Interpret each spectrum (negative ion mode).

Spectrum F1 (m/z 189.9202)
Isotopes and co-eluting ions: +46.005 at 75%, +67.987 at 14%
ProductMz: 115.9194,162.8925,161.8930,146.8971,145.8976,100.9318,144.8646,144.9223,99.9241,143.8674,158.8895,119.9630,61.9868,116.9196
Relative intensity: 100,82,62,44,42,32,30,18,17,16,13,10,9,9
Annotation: Reads as inorganic or metal-containing ion. Estimated probability 0.80. tR 32.1 min. Energy setting: 21.5.

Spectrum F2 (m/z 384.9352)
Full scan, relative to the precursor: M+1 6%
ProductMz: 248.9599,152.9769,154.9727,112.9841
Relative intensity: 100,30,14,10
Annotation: Reads as inorganic or metal-containing ion. Estimated probability 0.80. tR 32.1 min. Energy setting: 21.5.

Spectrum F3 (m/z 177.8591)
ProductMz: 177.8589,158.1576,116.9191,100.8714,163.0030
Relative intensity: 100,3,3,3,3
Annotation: Reads as inorganic or metal-containing ion. This scan alone may not settle the call. Estimated probability 0.78. tR 32.1 min. Energy setting: 21.5.

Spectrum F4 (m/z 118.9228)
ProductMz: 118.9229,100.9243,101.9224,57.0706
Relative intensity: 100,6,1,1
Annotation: Reads as inorganic or metal-containing ion. This scan alone may not settle the call. Estimated probability 0.78. The spectrum may be mixed. tR 32.1 min. Energy setting: 21.5.

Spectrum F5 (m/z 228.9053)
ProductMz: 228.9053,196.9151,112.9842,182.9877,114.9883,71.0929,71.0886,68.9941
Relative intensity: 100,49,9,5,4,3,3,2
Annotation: Reads as inorganic or metal-containing ion. Estimated probability 0.80. tR 32.1 min. Energy setting: 21.5.

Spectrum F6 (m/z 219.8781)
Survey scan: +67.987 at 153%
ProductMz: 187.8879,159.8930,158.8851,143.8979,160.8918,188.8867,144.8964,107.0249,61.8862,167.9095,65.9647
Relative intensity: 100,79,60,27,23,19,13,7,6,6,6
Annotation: Reads as inorganic or metal-containing ion. Estimated probability 0.80. tR 32.1 min. Energy setting: 21.5.

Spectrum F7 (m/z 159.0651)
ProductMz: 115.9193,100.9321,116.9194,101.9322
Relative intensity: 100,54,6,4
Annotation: Reads as inorganic or metal-containing ion. Estimated probability 0.80. The spectrum may be mixed. tR 32.1 min. Energy setting: 21.5.

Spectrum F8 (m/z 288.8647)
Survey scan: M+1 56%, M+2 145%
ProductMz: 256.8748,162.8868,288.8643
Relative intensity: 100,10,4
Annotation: Reads as inorganic or metal-containing ion. Estimated probability 0.65. tR 32.1 min. Energy setting: 21.5.

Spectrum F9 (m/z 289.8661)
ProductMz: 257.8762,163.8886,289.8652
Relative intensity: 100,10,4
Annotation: Reads as inorganic or metal-containing ion. This scan alone may not settle the call. Estimated probability 0.78. tR 32.1 min. Energy setting: 21.5.

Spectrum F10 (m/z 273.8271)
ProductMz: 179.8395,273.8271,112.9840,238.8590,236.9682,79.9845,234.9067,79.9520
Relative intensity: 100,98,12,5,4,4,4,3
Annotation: Reads as inorganic or metal-containing ion. This scan alone may not settle the call. Estimated probability 0.78. tR 32.1 min. Energy setting: 21.5.

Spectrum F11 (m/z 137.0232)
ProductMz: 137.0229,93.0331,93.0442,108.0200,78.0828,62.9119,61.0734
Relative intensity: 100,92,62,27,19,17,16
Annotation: Losses from the precursor: CO2 to 93.0331. The spectrum may be mixed. tR 32.1 min. Energy setting: 21.5.

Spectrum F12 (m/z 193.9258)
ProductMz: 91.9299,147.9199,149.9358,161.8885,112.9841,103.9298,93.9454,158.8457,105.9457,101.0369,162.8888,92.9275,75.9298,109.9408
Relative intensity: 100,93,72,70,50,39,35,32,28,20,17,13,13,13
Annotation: Reads as inorganic or metal-containing ion. Estimated probability 0.80. The spectrum may be mixed. tR 32.1 min. Energy setting: 21.5.

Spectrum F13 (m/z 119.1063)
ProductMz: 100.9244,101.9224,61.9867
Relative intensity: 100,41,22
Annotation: Reads as inorganic or metal-containing ion. This scan alone may not settle the call. Estimated probability 0.78. The spectrum may be mixed. tR 32.2 min. Energy setting: 21.5.

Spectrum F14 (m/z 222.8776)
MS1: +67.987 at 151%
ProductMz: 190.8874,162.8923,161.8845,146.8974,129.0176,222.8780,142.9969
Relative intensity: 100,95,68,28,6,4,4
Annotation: Reads as inorganic or metal-containing ion. Estimated probability 0.80. tR 32.2 min. Energy setting: 21.5.

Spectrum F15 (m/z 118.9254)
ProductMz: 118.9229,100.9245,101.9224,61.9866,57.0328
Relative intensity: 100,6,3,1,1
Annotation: Reads as inorganic or metal-containing ion. Estimated probability 0.80. The spectrum may be mixed. tR 32.2 min. Energy setting: 21.5.

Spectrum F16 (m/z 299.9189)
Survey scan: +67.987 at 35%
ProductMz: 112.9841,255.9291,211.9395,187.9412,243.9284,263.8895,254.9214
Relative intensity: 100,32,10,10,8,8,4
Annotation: Reads as inorganic or metal-containing ion. Estimated probability 0.80. tR 32.2 min. Energy setting: 21.5.

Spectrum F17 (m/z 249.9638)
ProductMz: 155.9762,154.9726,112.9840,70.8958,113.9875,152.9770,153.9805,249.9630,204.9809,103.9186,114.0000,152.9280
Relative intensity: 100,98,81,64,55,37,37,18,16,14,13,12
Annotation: Reads as inorganic or metal-containing ion. Estimated probability 0.80. The spectrum may be mixed. tR 32.2 min. Energy setting: 21.5.

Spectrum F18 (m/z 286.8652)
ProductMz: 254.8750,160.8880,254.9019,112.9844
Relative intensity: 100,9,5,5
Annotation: Reads as inorganic or metal-containing ion. This scan alone may not settle the call. Estimated probability 0.78. tR 32.2 min. Energy setting: 21.5.

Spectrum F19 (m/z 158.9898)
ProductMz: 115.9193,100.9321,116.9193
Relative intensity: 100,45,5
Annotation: Reads as inorganic or metal-containing ion. Estimated probability 0.80. The spectrum may be mixed. tR 32.2 min. Energy setting: 21.5.

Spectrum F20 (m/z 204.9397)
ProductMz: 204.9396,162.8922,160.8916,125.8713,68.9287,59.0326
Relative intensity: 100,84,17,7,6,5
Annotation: Reads as inorganic or metal-containing ion. Estimated probability 0.80. tR 32.2 min. Energy setting: 21.5.

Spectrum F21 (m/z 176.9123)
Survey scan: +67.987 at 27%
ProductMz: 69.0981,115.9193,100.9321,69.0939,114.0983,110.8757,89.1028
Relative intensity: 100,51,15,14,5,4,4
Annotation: Reads as inorganic or metal-containing ion. This scan alone may not settle the call. Estimated probability 0.78. tR 32.2 min. Energy setting: 21.5.

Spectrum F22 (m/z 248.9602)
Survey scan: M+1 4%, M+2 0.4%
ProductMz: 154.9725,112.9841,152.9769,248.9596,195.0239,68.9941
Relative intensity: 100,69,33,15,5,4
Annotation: Reads as inorganic or metal-containing ion. Estimated probability 0.80. tR 32.2 min. Energy setting: 21.5.

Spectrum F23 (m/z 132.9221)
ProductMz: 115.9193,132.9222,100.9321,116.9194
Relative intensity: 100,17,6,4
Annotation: Reads as inorganic or metal-containing ion. This scan alone may not settle the call. Estimated probability 0.77. tR 32.2 min. Energy setting: 21.5.

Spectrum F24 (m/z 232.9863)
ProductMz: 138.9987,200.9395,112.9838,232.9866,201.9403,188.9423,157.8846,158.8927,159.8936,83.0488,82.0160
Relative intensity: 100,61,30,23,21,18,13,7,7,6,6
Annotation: Reads as inorganic or metal-containing ion. This scan alone may not settle the call. Estimated probability 0.78. The spectrum may be mixed. tR 32.2 min. Energy setting: 21.5.

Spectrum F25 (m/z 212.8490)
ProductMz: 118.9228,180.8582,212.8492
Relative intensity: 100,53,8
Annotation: Reads as inorganic or metal-containing ion. Estimated probability 0.80. The spectrum may be mixed. tR 32.2 min. Energy setting: 21.5.

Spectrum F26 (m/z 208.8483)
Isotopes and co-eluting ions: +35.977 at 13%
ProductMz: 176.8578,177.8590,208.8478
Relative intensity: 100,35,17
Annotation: Reads as inorganic or metal-containing ion. Estimated probability 0.80. tR 32.3 min. Energy setting: 21.5.

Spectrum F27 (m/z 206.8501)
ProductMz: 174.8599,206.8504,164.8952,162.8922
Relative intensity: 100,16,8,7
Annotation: Reads as inorganic or metal-containing ion. Estimated probability 0.80. tR 32.3 min. Energy setting: 21.5.

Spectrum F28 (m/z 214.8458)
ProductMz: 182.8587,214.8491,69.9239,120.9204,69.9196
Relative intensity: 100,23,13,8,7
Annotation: Reads as inorganic or metal-containing ion. This scan alone may not settle the call. Estimated probability 0.78. The spectrum may be mixed. tR 32.3 min. Energy setting: 21.5.

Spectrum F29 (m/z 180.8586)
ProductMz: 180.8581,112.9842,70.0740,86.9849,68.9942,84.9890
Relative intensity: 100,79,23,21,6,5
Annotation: Reads as inorganic or metal-containing ion. Estimated probability 0.80. The spectrum may be mixed. tR 32.3 min. Energy setting: 21.5.

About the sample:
Organism: Solanum lycopersicum
Instrument: Thermo Q Exactive Plus Orbitrap
Treatment: hypoxia (48 h waterlogging)
Method: C30 reversed phase, negative mode
Extract: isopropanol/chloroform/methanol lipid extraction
Strain: Moneymaker
Material: roots
Sample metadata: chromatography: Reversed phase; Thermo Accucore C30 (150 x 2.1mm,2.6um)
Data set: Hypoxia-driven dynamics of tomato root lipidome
